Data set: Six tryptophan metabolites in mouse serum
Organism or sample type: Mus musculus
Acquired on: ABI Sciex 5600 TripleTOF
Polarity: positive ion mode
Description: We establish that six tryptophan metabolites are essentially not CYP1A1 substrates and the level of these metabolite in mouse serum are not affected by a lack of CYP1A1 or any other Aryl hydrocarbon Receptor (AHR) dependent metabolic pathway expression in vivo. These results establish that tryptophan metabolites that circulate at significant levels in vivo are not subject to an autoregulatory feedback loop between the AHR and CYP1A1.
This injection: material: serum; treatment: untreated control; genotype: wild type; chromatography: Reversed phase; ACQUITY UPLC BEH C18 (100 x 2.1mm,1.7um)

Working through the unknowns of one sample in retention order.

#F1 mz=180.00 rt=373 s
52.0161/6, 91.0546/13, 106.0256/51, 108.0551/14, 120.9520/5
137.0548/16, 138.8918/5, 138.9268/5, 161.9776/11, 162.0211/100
Reads as inorganic or metal-containing ion. This scan alone may not settle the call.

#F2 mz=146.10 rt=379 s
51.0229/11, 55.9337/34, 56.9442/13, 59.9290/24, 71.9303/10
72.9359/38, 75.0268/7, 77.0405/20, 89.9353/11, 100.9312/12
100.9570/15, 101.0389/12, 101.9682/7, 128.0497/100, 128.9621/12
Reads as inorganic or metal-containing ion. This scan alone may not settle the call.

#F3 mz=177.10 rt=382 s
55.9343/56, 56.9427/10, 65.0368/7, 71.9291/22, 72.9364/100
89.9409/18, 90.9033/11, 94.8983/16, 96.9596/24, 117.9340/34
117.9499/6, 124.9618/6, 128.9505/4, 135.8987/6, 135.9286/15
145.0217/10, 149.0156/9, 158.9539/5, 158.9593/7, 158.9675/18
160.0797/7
Reads as inorganic or metal-containing ion.

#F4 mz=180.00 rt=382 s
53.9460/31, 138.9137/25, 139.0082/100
Reads as inorganic or metal-containing ion. This scan alone may not settle the call.

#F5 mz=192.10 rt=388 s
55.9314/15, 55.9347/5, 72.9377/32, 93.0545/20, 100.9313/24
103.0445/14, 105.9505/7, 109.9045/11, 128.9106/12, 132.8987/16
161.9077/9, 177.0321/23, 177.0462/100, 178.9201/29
Reads as inorganic or metal-containing ion. This scan alone may not settle the call.

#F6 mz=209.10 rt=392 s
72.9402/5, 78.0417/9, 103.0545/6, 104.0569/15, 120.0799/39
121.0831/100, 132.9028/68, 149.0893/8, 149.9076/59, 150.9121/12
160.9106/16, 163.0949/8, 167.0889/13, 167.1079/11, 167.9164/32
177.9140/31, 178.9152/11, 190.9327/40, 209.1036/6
Reads as inorganic or metal-containing ion. This scan alone may not settle the call. The spectrum may be mixed.

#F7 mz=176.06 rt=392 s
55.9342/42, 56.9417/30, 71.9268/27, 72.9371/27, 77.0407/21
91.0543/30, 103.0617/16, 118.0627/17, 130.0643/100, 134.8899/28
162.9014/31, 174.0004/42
Reads as inorganic or metal-containing ion. This scan alone may not settle the call.

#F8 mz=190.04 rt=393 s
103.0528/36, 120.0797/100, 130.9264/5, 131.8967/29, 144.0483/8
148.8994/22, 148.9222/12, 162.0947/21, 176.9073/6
Reads as inorganic or metal-containing ion. This scan alone may not settle the call.
